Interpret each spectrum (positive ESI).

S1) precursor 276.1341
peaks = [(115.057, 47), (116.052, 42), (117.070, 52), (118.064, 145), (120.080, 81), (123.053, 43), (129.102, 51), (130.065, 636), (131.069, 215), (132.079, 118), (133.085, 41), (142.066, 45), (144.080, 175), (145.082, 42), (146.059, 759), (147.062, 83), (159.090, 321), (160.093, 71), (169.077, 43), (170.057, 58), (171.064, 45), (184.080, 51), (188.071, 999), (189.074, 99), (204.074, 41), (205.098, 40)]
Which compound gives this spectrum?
[M+H]+ of C14H17N3O3; a weak lead is Alanyl-tryptophan, CC(N)C(=O)NC(Cc1c[nH]c2ccccc12)C(=O)O or something close to it. Confidence 0.68. Retention 1.5 min.
Annotated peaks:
- 117.070 = C9H9+
- 118.064 = C8H8N+
- 120.080 = C8H10N+
- 129.102 = C6H13N2O+
- 130.065 = C9H8N+
- 144.080 = C10H10N+
- 146.059 = C9H8NO+
- 159.090 = C10H11N2+
- 169.077 = C11H9N2+
- 188.071 = C11H10NO2+ loss of C3H8N2O
Structure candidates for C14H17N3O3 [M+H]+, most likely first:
- Alanyl-tryptophan, CC(N)C(=O)NC(Cc1c[nH]c2ccccc12)C(=O)O: 68%
- none of these: 32%

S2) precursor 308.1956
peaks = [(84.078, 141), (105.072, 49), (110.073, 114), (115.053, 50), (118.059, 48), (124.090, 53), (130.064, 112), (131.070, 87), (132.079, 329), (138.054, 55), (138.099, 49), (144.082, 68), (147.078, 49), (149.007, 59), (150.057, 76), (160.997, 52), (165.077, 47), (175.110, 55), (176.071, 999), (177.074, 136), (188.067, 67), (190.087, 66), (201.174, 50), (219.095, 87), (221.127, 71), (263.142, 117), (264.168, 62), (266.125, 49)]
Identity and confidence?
Tentative composition C16H26N3O3+. This scan alone may not settle the call. Confidence 0.79. Retention 2.2 min.
Annotated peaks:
- 130.064 = C9H8N+
- 131.070 = C6H11O3+
- 138.054 = C7H8NO2+
- 176.071 = C10H10NO2+

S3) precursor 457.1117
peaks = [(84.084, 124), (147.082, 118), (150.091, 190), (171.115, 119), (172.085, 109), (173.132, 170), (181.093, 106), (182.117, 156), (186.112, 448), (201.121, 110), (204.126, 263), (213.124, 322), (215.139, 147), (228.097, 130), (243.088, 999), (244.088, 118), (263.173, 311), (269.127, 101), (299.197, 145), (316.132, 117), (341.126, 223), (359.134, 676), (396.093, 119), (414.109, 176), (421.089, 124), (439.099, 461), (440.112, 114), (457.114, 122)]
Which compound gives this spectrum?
[M+H]+ of C17H21N4O9P, probably flavin mononucleotide, Cc1cc2nc3c(O)nc(=O)nc-3n(CC(O)C(O)C(O)COP(=O)(O)O)c2cc1C. Class: Pteridines and derivatives. Confidence 0.76. Retention 2.5 min.
Annotated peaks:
- 150.091 = C9H12NO+
- 173.132 = C13H17+
- 181.093 = C4H13N4O4+
- 182.117 = C10H16NO2+
- 186.112 = C9H16NO3+
- 228.097 = C9H14N3O4+
- 269.127 = C16H17N2O2+
- 341.126 = C15H22N2O5P+
- 359.134 = C17H19N4O5+ (*CC(O)C(O)C(O)Cn1c2nc(=O)nc(O)c-2nc2cc(C)c(C)cc21)
- 396.093 = C16H19N3O7P+ loss of CH3NO2
- 421.089 = C17H18N4O7P+ loss of 2 H2O
- 439.099 = C17H20N4O8P+ loss of H2O
- 457.114 = C17H22N4O9P+ (precursor)
Structure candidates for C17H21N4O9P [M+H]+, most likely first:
- flavin mononucleotide, Cc1cc2nc3c(O)nc(=O)nc-3n(CC(O)C(O)C(O)COP(=O)(O)O)c2cc1C: 76%
- Cc1cc2nc3c(=O)[nH]c(=O)nc-3n(CC(O)C(O)C(CO)OP(=O)(O)O)c2cc1C: 9%
- Cc1ccc2c(nc3c(=O)[nH]c(=O)nc-3n2CC(O)C(O)C(O)COP(=O)(O)O)c1C: 6%
- Cc1cc2nc3c(=O)[nH]c(=O)nc-3n(CC(O)C(OP(=O)(O)O)C(O)CO)c2cc1C: 5%
- Cc1cc2nc3c(=O)n(P(=O)(O)O)c(=O)nc-3n(CC(O)C(O)C(O)CO)c2cc1C: 3%
- none of these: 1%

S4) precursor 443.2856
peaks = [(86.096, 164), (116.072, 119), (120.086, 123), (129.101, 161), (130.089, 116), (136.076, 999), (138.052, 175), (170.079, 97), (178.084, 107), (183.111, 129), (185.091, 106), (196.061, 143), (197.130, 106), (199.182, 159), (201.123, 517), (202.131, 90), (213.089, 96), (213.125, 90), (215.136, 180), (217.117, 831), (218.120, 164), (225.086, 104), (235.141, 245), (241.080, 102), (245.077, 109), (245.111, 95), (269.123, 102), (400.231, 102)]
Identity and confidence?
Tentative composition C21H39N4O6+. This spectrum alone may not be enough to confirm it. Confidence 0.58. Retention 2.5 min.
Annotated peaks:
- 86.096 = C5H12N+
- 136.076 = C8H10NO+
- 185.091 = C8H13N2O3+
- 196.061 = C9H10NO4+
- 201.123 = C9H17N2O3+
- 217.117 = C9H17N2O4+
- 225.086 = C10H13N2O4+
- 245.077 = C9H13N2O6+
- 269.123 = C11H17N4O4+
- 400.231 = C18H32N4O6+•

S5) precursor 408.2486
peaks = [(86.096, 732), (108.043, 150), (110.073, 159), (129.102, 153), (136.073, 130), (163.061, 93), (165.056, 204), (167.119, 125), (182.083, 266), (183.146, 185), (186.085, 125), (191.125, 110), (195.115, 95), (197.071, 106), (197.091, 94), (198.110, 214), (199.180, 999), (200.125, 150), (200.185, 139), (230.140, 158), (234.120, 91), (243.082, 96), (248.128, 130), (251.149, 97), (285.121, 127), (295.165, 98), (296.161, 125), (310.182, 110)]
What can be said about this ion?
Tentative composition C21H34N3O5+. Confidence 0.80. Retention 2.9 min.
Annotated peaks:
- 86.096 = C5H12N+
- 108.043 = C6H6NO+
- 129.102 = C6H13N2O+
- 165.056 = C12H7N+•
- 182.083 = C12H10N2+•
- 197.071 = C12H9N2O+
- 197.091 = C9H13N2O3+
- 199.180 = C11H23N2O+
- 230.140 = C14H18N2O+•
- 248.128 = C14H18NO3+
- 295.165 = C15H23N2O4+
- 296.161 = C16H24O5+•
Structure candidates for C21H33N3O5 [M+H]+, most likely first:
- Ile-Ile-Tyr, CCC(C)C(N)C(=O)NC(C(=O)NC(Cc1ccc(O)cc1)C(=O)O)C(C)CC: 15%
- Leu-Ile-Tyr, CCC(C)C(NC(=O)C(N)CC(C)C)C(=O)NC(Cc1ccc(O)cc1)C(=O)O: 15%
- Ile-Leu-Tyr, CCC(C)C(N)C(=O)NC(CC(C)C)C(=O)NC(Cc1ccc(O)cc1)C(=O)O: 15%
- Leu-Leu-Tyr, CC(C)CC(N)C(=O)NC(CC(C)C)C(=O)NC(Cc1ccc(O)cc1)C(=O)O: 13%
- none of these: 42%

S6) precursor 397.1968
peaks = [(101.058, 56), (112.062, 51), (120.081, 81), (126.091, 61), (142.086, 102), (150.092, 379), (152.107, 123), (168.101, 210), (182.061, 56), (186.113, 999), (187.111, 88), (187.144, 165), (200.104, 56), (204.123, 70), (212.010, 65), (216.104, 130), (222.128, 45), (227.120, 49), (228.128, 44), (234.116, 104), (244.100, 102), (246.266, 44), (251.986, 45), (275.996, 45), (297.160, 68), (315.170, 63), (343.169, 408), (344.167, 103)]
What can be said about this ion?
Low-mass fragments fit 152.107 C9H14NO+, 150.092 C9H12NO+, 142.086 C7H12NO2+, 120.081 C8H10N+. No formula scored well. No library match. Retention 1.9 min.

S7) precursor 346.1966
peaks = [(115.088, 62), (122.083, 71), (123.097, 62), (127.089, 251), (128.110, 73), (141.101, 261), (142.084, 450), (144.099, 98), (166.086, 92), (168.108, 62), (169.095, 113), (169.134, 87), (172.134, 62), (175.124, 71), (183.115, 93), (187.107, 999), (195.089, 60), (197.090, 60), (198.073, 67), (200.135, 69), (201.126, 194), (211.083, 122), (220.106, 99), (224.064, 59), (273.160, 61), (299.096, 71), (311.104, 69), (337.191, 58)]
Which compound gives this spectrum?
Tentative composition C15H28N3O6+. Confidence 0.54. Retention 2.3 min.
Annotated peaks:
- 141.101 = C7H13N2O+
- 166.086 = C9H12NO2+
- 169.134 = C9H17N2O+
- 187.107 = C8H15N2O3+
- 201.126 = C12H15N3+•
- 211.083 = C10H13NO4+•
Structure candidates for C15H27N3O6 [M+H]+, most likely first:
- Leu-Asp-Val, CC(C)CC(N)C(=O)NC(CC(=O)O)C(=O)NC(C(=O)O)C(C)C: 20%
- Asp-Val-Leu, CC(C)CC(NC(=O)C(NC(=O)C(N)CC(=O)O)C(C)C)C(=O)O: 4%
- Val-Asp-Ile, CCC(C)C(NC(=O)C(CC(=O)O)NC(=O)C(N)C(C)C)C(=O)O: 3%
- Asp-Ile-Val, CCC(C)C(NC(=O)C(N)CC(=O)O)C(=O)NC(C(=O)O)C(C)C: 3%
- none of these: 70%

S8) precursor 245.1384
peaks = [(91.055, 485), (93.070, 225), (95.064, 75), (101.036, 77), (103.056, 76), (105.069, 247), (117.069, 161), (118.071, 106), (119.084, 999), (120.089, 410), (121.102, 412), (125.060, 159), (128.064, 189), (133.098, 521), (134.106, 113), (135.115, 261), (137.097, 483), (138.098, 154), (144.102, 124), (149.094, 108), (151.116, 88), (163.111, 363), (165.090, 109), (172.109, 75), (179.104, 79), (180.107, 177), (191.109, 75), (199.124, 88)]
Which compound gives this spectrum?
Tentative composition C12H21O5+. Some main peaks are unassigned, so the spectrum may be mixed. Retention 2.9 min.

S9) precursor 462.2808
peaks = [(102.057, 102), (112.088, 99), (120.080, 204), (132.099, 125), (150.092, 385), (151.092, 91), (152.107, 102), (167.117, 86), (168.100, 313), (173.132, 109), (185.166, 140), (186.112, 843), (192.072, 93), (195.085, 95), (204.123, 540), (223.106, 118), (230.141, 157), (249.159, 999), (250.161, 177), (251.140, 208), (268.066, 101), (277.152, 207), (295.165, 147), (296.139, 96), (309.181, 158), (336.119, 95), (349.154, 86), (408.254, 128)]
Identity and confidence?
Low-mass fragments fit 173.132 C13H17+, 152.107 C9H14NO+, 150.092 C9H12NO+, 120.080 C8H10N+. Commonly read as 120.080 (phenylalanine immonium), though other structures fit. No formula scored well. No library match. Retention 2.9 min.

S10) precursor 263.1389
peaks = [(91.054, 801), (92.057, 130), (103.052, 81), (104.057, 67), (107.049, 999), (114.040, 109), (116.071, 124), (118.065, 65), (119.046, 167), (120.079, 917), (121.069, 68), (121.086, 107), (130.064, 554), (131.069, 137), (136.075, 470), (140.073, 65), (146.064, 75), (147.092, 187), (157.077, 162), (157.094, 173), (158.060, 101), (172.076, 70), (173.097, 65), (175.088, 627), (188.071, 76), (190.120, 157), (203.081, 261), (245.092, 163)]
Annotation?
Ion C14H19N2O3+, likely [M+H]+ of C14H18N2O3; structure open. Confidence 0.76. Retention 1.6 min.
Annotated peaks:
- 91.054 = C7H7+
- 107.049 = C7H7O+
- 116.071 = C5H10NO2+
- 118.065 = C8H8N+
- 121.086 = C5H13O3+
- 130.064 = C9H8N+
- 136.075 = C8H10NO+
- 147.092 = C9H11N2+
- 158.060 = C10H8NO+
- 172.076 = C11H10NO+ loss of C3H9NO2
- 188.071 = C11H10NO2+ loss of C3H9NO
- 203.081 = C11H11N2O2+ loss of C3H8O

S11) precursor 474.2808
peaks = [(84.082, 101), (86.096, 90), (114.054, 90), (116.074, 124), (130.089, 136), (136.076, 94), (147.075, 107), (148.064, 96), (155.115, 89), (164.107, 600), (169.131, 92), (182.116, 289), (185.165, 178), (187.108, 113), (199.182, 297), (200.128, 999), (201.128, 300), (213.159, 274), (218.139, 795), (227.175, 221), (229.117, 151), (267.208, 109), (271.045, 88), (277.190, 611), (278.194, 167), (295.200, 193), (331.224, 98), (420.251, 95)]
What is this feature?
Low-mass fragments fit 164.107 C10H14NO+, 114.054 C5H8NO2+, 86.096 C5H12N+. No formula scored well. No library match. Retention 2.8 min.

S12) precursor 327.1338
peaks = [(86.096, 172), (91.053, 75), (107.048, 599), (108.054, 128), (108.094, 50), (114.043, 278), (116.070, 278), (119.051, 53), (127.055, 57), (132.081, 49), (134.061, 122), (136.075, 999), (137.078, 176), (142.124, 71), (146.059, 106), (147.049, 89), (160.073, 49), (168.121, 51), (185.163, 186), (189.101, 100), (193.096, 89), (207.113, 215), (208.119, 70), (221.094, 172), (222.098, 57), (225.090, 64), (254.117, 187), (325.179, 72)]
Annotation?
Ion C18H19N2O4+, likely [M+H]+ of C18H18N2O4; structure open. Confidence 0.89. Retention 1.9 min.
Annotated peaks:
- 86.096 = C5H12N+
- 91.053 = C7H7+
- 107.048 = C7H7O+
- 116.070 = C5H10NO2+
- 127.055 = C10H7+
- 134.061 = C8H8NO+
- 136.075 = C8H10NO+
- 146.059 = C9H8NO+
- 189.101 = C11H13N2O+
- 193.096 = C10H13N2O2+
- 207.113 = C11H15N2O2+
- 225.090 = C15H13O2+
- 254.117 = C16H16NO2+ loss of C2H3NO2
Structure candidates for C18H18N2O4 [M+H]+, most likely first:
- O=C1NC(Cc2ccc(O)cc2)C(=O)NC1Cc1ccc(O)cc1: 47%
- none of these: 53%

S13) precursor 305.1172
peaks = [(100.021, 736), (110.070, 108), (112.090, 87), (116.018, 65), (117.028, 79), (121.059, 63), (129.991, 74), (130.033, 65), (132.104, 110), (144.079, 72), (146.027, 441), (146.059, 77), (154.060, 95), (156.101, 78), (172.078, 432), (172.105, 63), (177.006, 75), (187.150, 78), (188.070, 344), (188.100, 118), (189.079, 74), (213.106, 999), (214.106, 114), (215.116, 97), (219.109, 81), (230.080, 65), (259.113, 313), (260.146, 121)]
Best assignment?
Tentative composition C12H21N2O5S+. This scan alone may not settle the call. Confidence 0.73. Retention 2.7 min.
Annotated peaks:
- 100.021 = C4H6NS+
- 146.027 = C5H8NO2S+
- 146.059 = C9H8NO+
- 156.101 = C8H14NO2+
- 172.078 = C8H14NOS+
- 188.070 = C11H10NO2+
- 213.106 = C10H17N2OS+ loss of C2H4O4

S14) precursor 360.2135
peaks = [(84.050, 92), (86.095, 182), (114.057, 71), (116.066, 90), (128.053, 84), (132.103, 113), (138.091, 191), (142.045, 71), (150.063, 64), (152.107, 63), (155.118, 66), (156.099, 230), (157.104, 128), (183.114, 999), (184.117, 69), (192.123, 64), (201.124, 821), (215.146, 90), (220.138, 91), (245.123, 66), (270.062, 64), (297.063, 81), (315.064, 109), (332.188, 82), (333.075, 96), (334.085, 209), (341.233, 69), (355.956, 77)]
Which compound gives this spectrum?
Tentative composition C16H30N3O6+. This spectrum alone may not be enough to confirm it. Retention 2.1 min.

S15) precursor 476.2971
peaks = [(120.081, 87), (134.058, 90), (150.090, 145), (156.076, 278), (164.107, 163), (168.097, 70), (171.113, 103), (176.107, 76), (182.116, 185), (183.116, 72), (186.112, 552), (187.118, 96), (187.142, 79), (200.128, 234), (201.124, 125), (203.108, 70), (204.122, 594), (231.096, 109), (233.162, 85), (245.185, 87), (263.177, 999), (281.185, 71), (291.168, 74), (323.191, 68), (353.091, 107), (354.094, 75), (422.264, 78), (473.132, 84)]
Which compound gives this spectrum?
Low-mass fragments fit 164.107 C10H14NO+, 156.076 C6H10N3O2+, 120.081 C8H10N+. No formula scored well. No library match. Retention 3.1 min.

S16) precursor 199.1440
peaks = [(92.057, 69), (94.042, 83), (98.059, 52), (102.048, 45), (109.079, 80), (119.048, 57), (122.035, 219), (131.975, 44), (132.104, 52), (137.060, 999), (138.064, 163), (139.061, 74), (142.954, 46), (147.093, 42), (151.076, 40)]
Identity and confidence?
Tentative composition C10H19N2O2+. Another ion of the same compound would help confirm this. Some main peaks are unassigned, so the spectrum may be mixed. Retention 2.8 min.

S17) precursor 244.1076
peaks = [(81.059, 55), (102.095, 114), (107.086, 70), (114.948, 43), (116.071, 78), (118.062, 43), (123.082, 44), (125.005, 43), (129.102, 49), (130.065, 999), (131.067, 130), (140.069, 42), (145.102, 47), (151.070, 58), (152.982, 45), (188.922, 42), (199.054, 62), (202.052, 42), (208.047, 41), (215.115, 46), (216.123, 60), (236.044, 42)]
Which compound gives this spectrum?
Tentative composition C13H14N3O2+. Confidence 0.60. Retention 1.6 min.
Annotated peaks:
- 107.086 = C8H11+
- 116.071 = C5H10NO2+
- 130.065 = C9H8N+

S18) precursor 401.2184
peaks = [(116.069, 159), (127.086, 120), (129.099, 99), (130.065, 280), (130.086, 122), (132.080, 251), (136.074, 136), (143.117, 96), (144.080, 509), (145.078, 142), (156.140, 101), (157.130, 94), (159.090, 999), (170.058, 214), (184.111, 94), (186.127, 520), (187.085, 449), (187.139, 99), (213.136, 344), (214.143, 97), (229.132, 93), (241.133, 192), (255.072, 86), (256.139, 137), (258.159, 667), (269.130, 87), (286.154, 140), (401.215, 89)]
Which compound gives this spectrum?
Ion formula C21H29N4O4+; adduct and structure open. Confidence 0.99. Retention 3.1 min.
Annotated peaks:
- 127.086 = C6H11N2O+
- 130.065 = C9H8N+
- 130.086 = C6H12NO2+
- 132.080 = C9H10N+
- 143.117 = C7H15N2O+
- 144.080 = C10H10N+
- 184.111 = C13H14N+
- 186.127 = C13H16N+
- 187.085 = C11H11N2O+
- 214.143 = C11H20NO3+
- 229.132 = C14H17N2O+
- 241.133 = C15H17N2O+
- 258.159 = C15H20N3O+
- 286.154 = C16H20N3O2+
- 401.215 = C21H29N4O4+ (precursor)

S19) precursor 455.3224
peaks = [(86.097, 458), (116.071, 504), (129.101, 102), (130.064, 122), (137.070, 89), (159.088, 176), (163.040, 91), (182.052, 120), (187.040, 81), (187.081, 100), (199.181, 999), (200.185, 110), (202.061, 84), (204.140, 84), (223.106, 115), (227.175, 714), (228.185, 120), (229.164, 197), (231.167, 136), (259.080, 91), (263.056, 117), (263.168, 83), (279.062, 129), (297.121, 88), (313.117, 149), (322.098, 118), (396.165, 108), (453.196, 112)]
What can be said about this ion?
Tentative composition C23H43N4O5+. Retention 3.6 min.

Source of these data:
Species: Mus musculus
MS platform: impact
Sample metadata: method: C18 RP-UHPLC, Bruker Maxis Impact, positive ESI; material: caecum tissue; extract: methanol-water (1:1); health: healthy
Project: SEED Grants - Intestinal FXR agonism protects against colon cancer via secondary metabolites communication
